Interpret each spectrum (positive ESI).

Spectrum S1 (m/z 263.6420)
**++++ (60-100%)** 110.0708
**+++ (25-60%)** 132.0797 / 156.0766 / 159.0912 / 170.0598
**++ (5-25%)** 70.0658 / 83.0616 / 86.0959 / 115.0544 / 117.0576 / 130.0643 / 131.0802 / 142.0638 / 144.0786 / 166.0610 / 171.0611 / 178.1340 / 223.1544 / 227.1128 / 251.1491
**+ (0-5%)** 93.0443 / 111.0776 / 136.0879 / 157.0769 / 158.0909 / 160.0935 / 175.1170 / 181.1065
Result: No annotation. Elutes at 2.5 min.

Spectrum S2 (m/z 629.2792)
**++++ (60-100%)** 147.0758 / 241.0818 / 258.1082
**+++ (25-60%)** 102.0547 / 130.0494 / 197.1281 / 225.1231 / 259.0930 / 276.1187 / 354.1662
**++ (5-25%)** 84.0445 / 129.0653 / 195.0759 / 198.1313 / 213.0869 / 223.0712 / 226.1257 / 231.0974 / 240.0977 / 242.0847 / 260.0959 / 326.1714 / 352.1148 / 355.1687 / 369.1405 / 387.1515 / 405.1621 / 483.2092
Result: Fragments with one fitting formula: 130.0494 C5H8NO3+, 102.0547 C4H8NO2+, 84.0445 C4H6NO+. Elutes at 2.5 min.

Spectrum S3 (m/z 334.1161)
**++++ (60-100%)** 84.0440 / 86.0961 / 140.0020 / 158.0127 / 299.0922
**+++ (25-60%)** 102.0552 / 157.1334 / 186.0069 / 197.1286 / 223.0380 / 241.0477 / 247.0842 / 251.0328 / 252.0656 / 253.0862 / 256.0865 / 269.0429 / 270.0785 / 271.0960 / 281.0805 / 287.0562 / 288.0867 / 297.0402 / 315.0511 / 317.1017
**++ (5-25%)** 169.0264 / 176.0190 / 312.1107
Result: Fragments with one fitting formula: 157.1334 C8H17N2O+, 102.0552 C4H8NO2+, 86.0961 C5H12N+, 84.0440 C4H6NO+. Elutes at 2.5 min.

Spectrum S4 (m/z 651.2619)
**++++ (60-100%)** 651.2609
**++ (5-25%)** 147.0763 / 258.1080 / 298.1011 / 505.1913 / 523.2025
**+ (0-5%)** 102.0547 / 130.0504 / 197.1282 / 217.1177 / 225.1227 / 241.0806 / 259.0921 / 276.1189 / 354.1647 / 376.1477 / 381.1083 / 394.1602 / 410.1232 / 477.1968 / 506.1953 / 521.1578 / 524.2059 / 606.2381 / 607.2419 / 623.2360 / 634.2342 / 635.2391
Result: Mass differences fit NH3 to 634.2342, CH3NO to 606.2381. Fragments with one fitting formula: 102.0547 C4H8NO2+. Candidate ion formulas, none certain: C27H43N2O16+, score 0.21. Elutes at 2.5 min.

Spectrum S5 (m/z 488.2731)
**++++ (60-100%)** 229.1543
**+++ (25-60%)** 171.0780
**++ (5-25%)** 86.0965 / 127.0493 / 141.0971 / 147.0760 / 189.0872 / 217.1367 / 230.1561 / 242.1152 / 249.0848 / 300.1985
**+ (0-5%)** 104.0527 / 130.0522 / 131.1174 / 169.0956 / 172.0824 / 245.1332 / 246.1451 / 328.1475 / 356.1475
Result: Fragments with one fitting formula: 127.0493 C5H7N2O2+, 86.0965 C5H12N+. Elutes at 2.5 min.

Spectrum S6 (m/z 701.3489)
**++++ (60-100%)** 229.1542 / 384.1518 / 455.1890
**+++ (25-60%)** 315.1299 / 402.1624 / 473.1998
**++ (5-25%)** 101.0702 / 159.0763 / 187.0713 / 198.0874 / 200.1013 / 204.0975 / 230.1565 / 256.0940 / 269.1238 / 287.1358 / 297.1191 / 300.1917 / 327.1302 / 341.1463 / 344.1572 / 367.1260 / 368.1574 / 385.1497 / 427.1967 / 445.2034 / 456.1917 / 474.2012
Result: C29H49N8O12+; most likely C29H48N8O12 as [M+H]+. No structure assigned. Elutes at 2.6 min.
Possible structures for C29H48N8O12 [M+H]+ (probability): CC(C)CC(NC(=O)C1CCCN1C(=O)C(C)NC(=O)C(CO)NC(=O)C(CCC(N)=O)NC(=O)C(C)NC(=O)C(N)CC(=O)O)C(=O)O, p=0.30 | other, p=0.70
Annotated peaks: 229.1542 C11H21N2O3+ | 200.1013 C8H14N3O3+ | 159.0763 C6H11N2O3+ | 101.0702 C4H9N2O+

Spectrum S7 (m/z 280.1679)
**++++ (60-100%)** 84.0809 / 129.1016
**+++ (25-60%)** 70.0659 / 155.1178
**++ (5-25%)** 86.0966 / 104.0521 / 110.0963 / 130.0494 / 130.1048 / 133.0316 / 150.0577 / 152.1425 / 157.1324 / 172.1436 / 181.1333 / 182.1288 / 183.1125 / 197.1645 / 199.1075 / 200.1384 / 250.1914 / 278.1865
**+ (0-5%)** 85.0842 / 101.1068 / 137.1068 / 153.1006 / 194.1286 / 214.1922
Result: Fragments with one fitting formula: 152.1425 C10H18N+, 110.0963 C7H12N+, 86.0966 C5H12N+, 84.0809 C5H10N+, 70.0659 C4H8N+. Elutes at 2.6 min.

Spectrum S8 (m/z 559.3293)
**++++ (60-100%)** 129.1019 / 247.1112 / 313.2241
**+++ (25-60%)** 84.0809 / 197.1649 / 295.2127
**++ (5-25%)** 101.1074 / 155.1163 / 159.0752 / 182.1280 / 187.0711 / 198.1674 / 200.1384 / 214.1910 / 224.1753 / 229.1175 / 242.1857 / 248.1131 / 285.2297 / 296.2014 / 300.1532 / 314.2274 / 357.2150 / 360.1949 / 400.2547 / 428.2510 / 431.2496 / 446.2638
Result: C25H47N6O6S+; most likely C25H46N6O6S as [M+H]+. No structure assigned. Class: Polypeptides. A better scan would help confirm this. Elutes at 2.6 min.
Possible structures for C25H46N6O6S [M+H]+ (probability): CSCCC(NC(=O)C1CCCN1C(=O)C(CC(C)C)NC(=O)C(CCCCN)NC(=O)C(C)N)C(=O)O (in silico), p=0.04 | CSCCC(NC(=O)C1CCCN1C(=O)C(CC(C)C)NC(=O)C(C)NC(=O)C(N)CCCCN)C(=O)O (in silico), p=0.03 | CCC(C)C(NC(=O)C(C)NC(=O)C(N)CCCCN)C(=O)N1CCCC1C(=O)NC(CCSC)C(=O)O (in silico), p=0.03 | other, p=0.90
Annotated peaks: 357.2150 C13H33N4O5S+ | 313.2241 C20H29N2O+ | 285.2297 C19H29N2+ | 242.1857 C12H24N3O2+ | 224.1753 C12H22N3O+ | 214.1910 C11H24N3O+ | 200.1384 C9H18N3O2+ | 197.1649 C11H21N2O+ | 182.1280 C9H16N3O+ | 159.0752 C6H11N2O3+ | 155.1163 C8H15N2O+ | 101.1074 C5H13N2+ | 84.0809 C5H10N+

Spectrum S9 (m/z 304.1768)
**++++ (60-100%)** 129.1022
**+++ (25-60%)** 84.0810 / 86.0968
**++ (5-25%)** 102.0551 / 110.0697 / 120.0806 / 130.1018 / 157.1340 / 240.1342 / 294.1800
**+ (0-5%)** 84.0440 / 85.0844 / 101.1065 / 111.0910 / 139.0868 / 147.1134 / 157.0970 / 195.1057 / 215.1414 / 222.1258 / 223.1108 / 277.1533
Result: Ion formula probably C14H26NO6+. The call may need more than this one scan. Much of the strong signal is not assigned to this ion. Elutes at 2.7 min.

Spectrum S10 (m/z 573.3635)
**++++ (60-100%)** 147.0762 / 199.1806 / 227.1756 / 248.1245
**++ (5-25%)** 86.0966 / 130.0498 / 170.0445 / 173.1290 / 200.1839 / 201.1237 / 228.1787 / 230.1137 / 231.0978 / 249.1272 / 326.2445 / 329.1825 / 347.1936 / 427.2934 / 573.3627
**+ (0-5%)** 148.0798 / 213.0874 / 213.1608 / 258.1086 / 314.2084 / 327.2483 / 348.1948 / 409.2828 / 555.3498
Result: Tentatively CCC(C)C(NC(=O)C(N)CC(C)C)C(=O)NC(C(=O)NC(C(=O)NC(CCC(N)=O)C(=O)O)C(C)O)C(C)C or a related isomer (C26H48N6O8, [M+H]+). Elutes at 2.8 min.
Possible structures for C26H48N6O8 [M+H]+ (probability): CCC(C)C(NC(=O)C(N)CC(C)C)C(=O)NC(C(=O)NC(C(=O)NC(CCC(N)=O)C(=O)O)C(C)O)C(C)C, p=0.25 | other, p=0.75
Annotated peaks: 573.3627 precursor | 227.1756 C12H23N2O2+ | 201.1237 C9H17N2O3+ | 199.1806 C11H23N2O+ | 147.0762 C5H11N2O3+ | 130.0498 C5H8NO3+ | 86.0966 C5H12N+

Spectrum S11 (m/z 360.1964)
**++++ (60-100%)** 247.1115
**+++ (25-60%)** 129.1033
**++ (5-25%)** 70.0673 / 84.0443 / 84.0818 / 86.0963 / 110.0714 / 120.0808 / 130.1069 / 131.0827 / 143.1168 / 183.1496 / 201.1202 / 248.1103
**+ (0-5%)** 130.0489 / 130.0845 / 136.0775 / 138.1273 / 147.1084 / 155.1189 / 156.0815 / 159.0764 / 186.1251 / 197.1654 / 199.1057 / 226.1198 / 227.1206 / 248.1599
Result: Fragments with one fitting formula: 120.0808 C8H10N+, 86.0963 C5H12N+, 84.0443 C4H6NO+. Elutes at 2.8 min.

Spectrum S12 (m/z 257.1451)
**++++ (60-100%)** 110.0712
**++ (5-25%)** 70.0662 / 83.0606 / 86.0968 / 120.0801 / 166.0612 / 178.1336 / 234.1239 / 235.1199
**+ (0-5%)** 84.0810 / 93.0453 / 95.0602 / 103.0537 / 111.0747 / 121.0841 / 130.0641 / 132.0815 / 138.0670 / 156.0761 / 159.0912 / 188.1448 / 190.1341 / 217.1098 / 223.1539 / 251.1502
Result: Fragments with one fitting formula: 86.0968 C5H12N+, 83.0606 C4H7N2+. Elutes at 2.8 min.

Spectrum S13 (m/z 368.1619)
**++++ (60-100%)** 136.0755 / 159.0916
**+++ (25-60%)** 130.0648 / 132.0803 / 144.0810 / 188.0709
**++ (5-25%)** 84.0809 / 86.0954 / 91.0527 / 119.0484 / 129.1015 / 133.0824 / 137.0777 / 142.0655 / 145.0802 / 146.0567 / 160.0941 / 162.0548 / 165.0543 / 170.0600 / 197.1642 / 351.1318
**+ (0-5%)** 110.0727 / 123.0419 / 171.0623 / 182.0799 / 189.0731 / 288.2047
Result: Tentatively Tryptophyltyrosine, NC(Cc1c[nH]c2ccccc12)C(=O)NC(Cc1ccc(O)cc1)C(=O)O or a related isomer (C20H21N3O4, [M+H]+). Class: Carboxylic acids and derivatives. Elutes at 2.8 min.
Possible structures for C20H21N3O4 [M+H]+ (probability): Tryptophyltyrosine, NC(Cc1c[nH]c2ccccc12)C(=O)NC(Cc1ccc(O)cc1)C(=O)O, p=0.68 | YW dipeptide, NC(Cc1ccc(O)cc1)C(=O)NC(Cc1c[nH]c2ccccc12)C(=O)O, p=0.04 | other, p=0.28
Annotated peaks: 351.1318 C20H19N2O4+ loss of NH3 | 188.0709 C11H10NO2+ loss of C9H12N2O2 | 170.0600 C11H8NO+ loss of C9H14N2O3 | 165.0543 C9H9O3+ | 162.0548 C9H8NO2+ | 159.0916 C10H11N2+ | 144.0810 C10H10N+ | 142.0655 C10H8N+ | 136.0755 C8H10NO+ | 132.0803 C9H10N+ | 130.0648 C9H8N+ | 119.0484 C8H7O+ | 91.0527 C7H7+ | 86.0954 C5H12N+ | 84.0809 C5H10N+

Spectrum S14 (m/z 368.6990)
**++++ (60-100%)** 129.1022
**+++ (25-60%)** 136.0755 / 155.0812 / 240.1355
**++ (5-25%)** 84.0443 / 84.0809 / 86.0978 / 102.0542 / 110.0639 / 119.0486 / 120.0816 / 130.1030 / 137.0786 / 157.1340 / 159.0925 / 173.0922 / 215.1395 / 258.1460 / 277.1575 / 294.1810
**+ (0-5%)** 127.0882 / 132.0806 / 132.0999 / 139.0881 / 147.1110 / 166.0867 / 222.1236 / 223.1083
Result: Fragments with one fitting formula: 136.0755 C8H10NO+, 102.0542 C4H8NO2+, 84.0809 C5H10N+, 84.0443 C4H6NO+. Elutes at 2.9 min.

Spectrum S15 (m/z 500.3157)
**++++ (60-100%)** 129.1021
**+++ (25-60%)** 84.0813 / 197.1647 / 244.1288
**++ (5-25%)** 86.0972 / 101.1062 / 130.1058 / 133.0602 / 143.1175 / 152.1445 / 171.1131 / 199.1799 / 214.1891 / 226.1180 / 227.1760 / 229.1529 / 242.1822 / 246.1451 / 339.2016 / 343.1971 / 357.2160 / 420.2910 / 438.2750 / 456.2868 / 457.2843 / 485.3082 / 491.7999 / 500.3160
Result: Fragments with one fitting formula: 101.1062 C5H13N2+, 84.0813 C5H10N+. Candidate ion formulas, none certain: C25H46N3O5S+, score 0.09. Elutes at 2.9 min.

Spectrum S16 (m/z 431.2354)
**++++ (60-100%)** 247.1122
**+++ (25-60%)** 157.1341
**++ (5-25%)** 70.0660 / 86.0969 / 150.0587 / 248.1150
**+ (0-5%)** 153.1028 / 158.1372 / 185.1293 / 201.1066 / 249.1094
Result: Ion formula probably C19H35N4O5S+. A better scan would help confirm this. Elutes at 3.0 min.

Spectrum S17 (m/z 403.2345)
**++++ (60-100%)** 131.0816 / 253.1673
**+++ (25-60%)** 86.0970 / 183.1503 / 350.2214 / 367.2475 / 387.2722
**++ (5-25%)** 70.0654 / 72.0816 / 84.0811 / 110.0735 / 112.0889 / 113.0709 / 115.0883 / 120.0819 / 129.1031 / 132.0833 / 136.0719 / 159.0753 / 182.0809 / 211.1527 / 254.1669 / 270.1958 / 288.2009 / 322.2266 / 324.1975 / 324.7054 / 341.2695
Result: Fragments with one fitting formula: 159.0753 C6H11N2O3+, 113.0709 C5H9N2O+, 86.0970 C5H12N+, 84.0811 C5H10N+, 70.0654 C4H8N+. Elutes at 3.0 min.

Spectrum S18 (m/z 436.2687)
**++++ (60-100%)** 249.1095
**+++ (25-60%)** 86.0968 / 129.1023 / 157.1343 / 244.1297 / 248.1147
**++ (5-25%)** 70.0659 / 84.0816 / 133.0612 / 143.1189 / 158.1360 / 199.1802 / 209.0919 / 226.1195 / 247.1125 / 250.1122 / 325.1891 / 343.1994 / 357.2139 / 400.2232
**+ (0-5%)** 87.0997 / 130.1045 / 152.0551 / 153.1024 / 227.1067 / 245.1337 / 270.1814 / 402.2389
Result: Fragments with one fitting formula: 86.0968 C5H12N+, 70.0659 C4H8N+. Elutes at 3.0 min.

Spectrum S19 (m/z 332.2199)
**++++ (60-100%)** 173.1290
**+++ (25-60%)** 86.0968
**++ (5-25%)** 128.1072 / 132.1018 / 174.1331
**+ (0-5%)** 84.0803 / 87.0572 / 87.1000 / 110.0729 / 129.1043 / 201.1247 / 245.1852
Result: The ion is C15H30N3O5+. Elutes at 3.1 min.

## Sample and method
Organism or sample type: Homo sapiens
Instrument: maXis
Preparation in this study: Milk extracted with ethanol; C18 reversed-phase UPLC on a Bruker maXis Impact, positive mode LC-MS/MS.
Study design: Human breast milk from mothers of late preterm infants was profiled by untargeted metabolomics.
This injection: clinical group: healthy; material: breast milk; extract: ethanol; method: C18 RP-UPLC, positive mode, Bruker maXis Impact
